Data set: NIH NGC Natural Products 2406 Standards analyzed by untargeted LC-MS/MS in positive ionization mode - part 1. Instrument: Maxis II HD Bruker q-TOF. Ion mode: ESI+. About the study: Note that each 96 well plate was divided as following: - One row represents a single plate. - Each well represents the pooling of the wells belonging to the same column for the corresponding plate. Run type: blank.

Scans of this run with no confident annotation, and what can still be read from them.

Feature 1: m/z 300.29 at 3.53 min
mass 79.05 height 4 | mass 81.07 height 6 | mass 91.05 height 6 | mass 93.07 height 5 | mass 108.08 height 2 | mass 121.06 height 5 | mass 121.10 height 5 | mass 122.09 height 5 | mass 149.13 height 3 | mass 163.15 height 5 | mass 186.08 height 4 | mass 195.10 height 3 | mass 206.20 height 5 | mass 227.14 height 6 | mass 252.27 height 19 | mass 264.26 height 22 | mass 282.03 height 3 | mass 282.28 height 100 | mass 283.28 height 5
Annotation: Tentative composition C18H38NO2+. This scan alone may not settle the call.

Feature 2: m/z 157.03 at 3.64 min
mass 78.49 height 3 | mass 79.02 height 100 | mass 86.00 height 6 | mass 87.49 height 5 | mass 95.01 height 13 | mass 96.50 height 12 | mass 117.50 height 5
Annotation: Composition C4H13O2S2+; not identified further.

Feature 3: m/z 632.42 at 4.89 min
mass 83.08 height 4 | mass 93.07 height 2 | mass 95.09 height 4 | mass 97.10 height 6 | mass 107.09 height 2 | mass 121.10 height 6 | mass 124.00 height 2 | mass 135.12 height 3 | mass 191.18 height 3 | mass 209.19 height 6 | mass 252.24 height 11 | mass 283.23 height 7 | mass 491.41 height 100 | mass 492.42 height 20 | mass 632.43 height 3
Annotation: Tentatively the lipid PE 28:2 (C33H62NO8P, [M+H]+).

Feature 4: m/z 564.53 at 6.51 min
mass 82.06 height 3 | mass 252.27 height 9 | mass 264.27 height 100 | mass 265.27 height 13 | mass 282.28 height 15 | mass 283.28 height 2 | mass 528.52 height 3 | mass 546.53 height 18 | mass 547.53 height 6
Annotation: Tentatively the lipid Cer 36:2;O2 (C36H69NO3, [M+H]+).

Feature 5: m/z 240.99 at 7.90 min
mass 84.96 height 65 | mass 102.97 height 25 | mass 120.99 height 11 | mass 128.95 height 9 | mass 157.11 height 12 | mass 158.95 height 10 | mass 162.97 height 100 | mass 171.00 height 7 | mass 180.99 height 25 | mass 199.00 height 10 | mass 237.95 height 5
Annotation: Reads as inorganic or metal-containing ion. This scan alone may not settle the call.
